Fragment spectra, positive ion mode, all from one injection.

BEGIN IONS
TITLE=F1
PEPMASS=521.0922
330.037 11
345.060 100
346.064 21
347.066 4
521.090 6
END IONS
[M+H]+ of C23H20O14; a weak lead is COc1c(-c2ccc(OC3OC(C(=O)O)C(O)C(O)C3O)c(O)c2)oc2cc3c(c(O)c2c1=O)OCO3 or something close to it. Confidence 0.51. tR 4.6 min.
Candidates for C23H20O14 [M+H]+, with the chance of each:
- 24% COc1c(-c2ccc(OC3OC(C(=O)O)C(O)C(O)C3O)c(O)c2)oc2cc3c(c(O)c2c1=O)OCO3
- 76% other

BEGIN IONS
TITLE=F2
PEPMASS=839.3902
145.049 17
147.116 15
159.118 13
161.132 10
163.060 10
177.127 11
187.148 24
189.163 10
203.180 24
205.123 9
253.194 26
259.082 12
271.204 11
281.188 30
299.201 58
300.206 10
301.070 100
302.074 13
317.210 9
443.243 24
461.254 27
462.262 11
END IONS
C38H63O20+; most likely C38H62O20 as [M+H]+. No structure assigned. Likely class: Prenol lipids. Confidence 0.80. tR 4.2 min.

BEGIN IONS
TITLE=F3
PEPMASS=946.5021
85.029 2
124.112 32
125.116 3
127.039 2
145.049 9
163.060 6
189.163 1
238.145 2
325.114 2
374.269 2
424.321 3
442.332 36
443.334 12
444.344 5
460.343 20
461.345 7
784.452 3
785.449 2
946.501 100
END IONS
Low-mass fragments fit 127.039 C6H7O3+, 124.112 C8H14N+, 85.029 C4H5O2+. tR 4.6 min.

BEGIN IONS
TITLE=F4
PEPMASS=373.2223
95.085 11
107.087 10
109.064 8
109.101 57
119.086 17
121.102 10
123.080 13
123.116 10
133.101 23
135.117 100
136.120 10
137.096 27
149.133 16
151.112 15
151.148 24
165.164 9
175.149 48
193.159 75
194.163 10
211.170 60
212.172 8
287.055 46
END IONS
C19H33O7+; most likely C19H32O7 as [M+H]+. No structure assigned. Confidence 0.96. tR 4.1 min.
Candidates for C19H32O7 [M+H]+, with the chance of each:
- 12% CC1=CC(=O)CC(C)(C)C1CCC(C)OC1OC(CO)C(O)C(O)C1O
- 88% other

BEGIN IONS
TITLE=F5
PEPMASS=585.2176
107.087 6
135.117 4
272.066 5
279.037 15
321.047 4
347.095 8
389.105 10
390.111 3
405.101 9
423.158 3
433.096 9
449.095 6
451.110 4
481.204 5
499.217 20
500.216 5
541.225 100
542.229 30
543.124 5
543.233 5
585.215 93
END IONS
C25H38NaO14+; most likely C25H38O14 as [M+Na]+. No structure assigned. Confidence 0.75. tR 4.8 min.

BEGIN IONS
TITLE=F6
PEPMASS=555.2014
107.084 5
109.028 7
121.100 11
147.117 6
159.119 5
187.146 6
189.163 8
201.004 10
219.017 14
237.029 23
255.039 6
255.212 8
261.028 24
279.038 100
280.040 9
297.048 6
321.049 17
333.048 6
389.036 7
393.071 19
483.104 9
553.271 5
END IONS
Low-mass fragments fit 147.117 C11H15+, 121.100 C9H13+, 109.028 C6H5O2+. tR 4.7 min.

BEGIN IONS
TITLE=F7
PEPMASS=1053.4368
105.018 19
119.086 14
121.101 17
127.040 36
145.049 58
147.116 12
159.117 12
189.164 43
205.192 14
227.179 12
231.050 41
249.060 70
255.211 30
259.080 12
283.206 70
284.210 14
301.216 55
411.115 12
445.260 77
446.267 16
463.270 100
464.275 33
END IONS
[M+H]+ of C47H72O26; a weak lead is C=C1CC23CCC4C(C)(C(=O)OC5OC(COC(=O)CC(=O)O)C(O)C(O)C5O)CCCC4(C)C2CCC1(OC1OC(CO)C(O)C(OC2OC(CO)C(O)C(O)C2O)C1OC1OC(CO)C(O)C(O)C1O)C3 or something close to it. Confidence 0.52. tR 4.7 min.
Candidates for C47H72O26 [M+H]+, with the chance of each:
- 6% C=C1CC23CCC4C(C)(C(=O)OC5OC(COC(=O)CC(=O)O)C(O)C(O)C5O)CCCC4(C)C2CCC1(OC1OC(CO)C(O)C(OC2OC(CO)C(O)C(O)C2O)C1OC1OC(CO)C(O)C(O)C1O)C3
- 4% C=C1CC23CCC4C(C)(C(=O)OC5OC(CO)C(O)C(O)C5OC5OC(CO)C(O)C(O)C5O)CCCC4(C)C2CCC1(OC1OC(CO)C(O)C(O)C1OC1OC(COC(=O)CC(=O)O)C(O)C(O)C1O)C3
- 90% other

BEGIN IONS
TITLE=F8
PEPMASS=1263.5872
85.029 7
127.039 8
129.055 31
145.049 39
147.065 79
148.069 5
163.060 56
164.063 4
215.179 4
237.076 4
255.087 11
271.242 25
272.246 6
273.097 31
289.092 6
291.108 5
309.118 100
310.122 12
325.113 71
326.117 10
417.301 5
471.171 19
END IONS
[M+H]+ of C56H94O31; a weak lead is C=CC(C)(CCC=C(C)CCC=C(C)CCC=C(C)COC1OC(COC2OC(C)C(O)C(O)C2O)C(O)C(O)C1OC1OC(CO)C(O)C(O)C1O)OC1OC(CO)C(OC2OC(CO)C(O)C(O)C2O)C(O)C1OC1OC(CO)C(O)C(O)C1O or something close to it. Confidence 0.51. tR 4.7 min.

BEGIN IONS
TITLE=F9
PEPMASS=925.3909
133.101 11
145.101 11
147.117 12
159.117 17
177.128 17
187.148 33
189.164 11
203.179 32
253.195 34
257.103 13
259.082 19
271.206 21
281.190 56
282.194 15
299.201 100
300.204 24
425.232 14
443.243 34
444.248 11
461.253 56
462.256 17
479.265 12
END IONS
Low-mass fragments fit 159.117 C12H15+, 147.117 C11H15+, 145.101 C11H13+, 133.101 C10H13+. tR 4.3 min.

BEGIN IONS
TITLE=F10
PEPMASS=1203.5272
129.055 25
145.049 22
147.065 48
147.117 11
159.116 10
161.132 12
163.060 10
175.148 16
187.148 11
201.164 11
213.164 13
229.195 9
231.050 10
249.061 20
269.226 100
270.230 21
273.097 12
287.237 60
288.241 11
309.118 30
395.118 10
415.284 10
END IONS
Low-mass fragments fit 161.132 C12H17+, 159.116 C12H15+, 147.117 C11H15+, 129.055 C6H9O3+. tR 4.5 min.

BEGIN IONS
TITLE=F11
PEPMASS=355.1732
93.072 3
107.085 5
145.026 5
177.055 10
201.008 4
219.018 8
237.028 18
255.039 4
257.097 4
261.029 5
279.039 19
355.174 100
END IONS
Ion formula probably C16H28NaO7+. Another ion of the same compound would help confirm this. tR 4.3 min.

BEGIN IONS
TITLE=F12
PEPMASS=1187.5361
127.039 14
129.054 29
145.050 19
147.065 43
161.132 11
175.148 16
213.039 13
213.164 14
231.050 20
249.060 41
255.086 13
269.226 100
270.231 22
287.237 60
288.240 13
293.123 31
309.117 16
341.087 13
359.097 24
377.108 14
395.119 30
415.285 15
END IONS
Low-mass fragments fit 161.132 C12H17+, 145.050 C6H9O4+. tR 4.7 min.

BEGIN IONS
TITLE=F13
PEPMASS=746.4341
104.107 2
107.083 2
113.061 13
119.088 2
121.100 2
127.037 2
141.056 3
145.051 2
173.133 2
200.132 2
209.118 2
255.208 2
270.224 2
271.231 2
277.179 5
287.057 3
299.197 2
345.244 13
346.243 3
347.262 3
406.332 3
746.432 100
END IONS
Low-mass fragments fit 173.133 C13H17+, 104.107 C5H14NO+. tR 4.7 min.

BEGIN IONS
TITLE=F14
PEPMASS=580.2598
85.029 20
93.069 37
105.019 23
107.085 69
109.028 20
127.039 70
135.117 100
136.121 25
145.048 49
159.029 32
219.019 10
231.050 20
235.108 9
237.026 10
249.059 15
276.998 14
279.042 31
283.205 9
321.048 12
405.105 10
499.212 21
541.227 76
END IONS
C25H42NO14+; most likely C25H38O14 as [M+NH4]+. No structure assigned. A better scan would help confirm this. Confidence 0.88. tR 4.8 min.

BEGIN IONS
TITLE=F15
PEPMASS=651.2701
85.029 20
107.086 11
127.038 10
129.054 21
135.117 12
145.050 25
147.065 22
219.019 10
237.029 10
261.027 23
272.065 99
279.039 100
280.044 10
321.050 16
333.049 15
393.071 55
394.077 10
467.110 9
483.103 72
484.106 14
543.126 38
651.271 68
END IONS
Low-mass fragments fit 135.117 C10H15+, 129.054 C6H9O3+, 107.086 C8H11+, 85.029 C4H5O2+. tR 4.7 min.

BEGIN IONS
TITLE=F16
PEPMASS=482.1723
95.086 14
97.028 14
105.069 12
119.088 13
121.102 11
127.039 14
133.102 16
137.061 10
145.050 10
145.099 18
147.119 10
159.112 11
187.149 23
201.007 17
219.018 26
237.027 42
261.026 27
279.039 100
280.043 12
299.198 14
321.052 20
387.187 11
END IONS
Low-mass fragments fit 133.102 C10H13+, 127.039 C6H7O3+, 105.069 C8H9+, 95.086 C7H11+. tR 4.3 min.

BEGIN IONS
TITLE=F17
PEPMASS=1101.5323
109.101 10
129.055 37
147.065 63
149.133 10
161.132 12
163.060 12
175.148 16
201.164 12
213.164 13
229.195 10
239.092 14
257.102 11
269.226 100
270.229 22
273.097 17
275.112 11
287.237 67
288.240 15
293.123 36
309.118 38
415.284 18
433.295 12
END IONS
[M+H]+ of C50H84O26; a weak lead is C=CC(C)(CCC=C(CO)CCC=C(C)CCC=C(C)COC1OC(COC2OC(C)C(O)C(O)C2O)C(OC2OC(C)C(O)C(O)C2O)C(O)C1O)OC1OC(CO)C(OC2OC(CO)C(O)C(O)C2O)C(O)C1O or something close to it. Confidence 0.52. tR 4.6 min.
Candidates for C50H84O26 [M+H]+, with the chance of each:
- 8% C=CC(C)(CCC=C(CO)CCC=C(C)CCC=C(C)COC1OC(COC2OC(C)C(O)C(O)C2O)C(OC2OC(C)C(O)C(O)C2O)C(O)C1O)OC1OC(CO)C(OC2OC(CO)C(O)C(O)C2O)C(O)C1O
- 6% C=CC(C)(CCC=C(C)CCC=C(C)C(O)CC=C(C)COC1OC(COC2OC(C)C(O)C(O)C2O)C(OC2OC(C)C(O)C(O)C2O)C(O)C1O)OC1OC(CO)C(O)C(O)C1OC1OC(CO)C(O)C(O)C1O
- 3% Capsianoside III, C=CC(C)(CCC=C(C)CCC=C(C)CCC=C(C)COC1OC(CO)C(O)C(O)C1OC1OC(COC2OC(C)C(O)C(O)C2O)C(O)C(O)C1O)OC1OC(CO)C(O)C(O)C1OC1OC(CO)C(O)C(O)C1O
- 83% other

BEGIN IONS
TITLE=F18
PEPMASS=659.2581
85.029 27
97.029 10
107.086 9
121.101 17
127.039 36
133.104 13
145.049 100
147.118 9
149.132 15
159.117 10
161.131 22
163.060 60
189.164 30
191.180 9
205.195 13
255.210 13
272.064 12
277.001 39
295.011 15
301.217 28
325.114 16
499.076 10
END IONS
Low-mass fragments fit 159.117 C12H15+, 127.039 C6H7O3+, 121.101 C9H13+, 107.086 C8H11+, 97.029 C5H5O2+, 85.029 C4H5O2+. tR 4.7 min.

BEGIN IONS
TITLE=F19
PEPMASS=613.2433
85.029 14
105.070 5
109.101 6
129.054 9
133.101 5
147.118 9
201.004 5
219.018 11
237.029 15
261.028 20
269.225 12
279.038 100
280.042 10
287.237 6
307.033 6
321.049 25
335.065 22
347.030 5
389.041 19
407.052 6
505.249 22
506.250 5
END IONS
Low-mass fragments fit 147.118 C11H15+, 133.101 C10H13+, 109.101 C8H13+, 105.070 C8H9+, 85.029 C4H5O2+. tR 4.7 min.

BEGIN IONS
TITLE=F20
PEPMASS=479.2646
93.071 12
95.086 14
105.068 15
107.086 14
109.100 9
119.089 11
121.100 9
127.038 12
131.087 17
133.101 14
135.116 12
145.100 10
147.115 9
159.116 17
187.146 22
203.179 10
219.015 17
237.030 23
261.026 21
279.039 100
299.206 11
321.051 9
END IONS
Low-mass fragments fit 133.101 C10H13+, 121.100 C9H13+, 107.086 C8H11+, 95.086 C7H11+. tR 4.3 min.

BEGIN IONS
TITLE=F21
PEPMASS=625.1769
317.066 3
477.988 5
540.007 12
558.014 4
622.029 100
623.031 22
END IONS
The ion is C28H33O16+. Much of the strong signal is not assigned to this ion. tR 4.0 min.

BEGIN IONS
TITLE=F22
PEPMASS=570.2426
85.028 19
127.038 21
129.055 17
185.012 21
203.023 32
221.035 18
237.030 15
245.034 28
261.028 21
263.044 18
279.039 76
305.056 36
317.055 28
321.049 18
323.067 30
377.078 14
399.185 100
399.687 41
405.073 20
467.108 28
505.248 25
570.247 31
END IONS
Low-mass fragments fit 129.055 C6H9O3+, 85.028 C4H5O2+. tR 4.6 min.

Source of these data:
Source given for the study: food metagenome
Instrument: maXis
Material: jalapeno
Method: dilution 1x
Project: GFOP - subsets - Qemistree
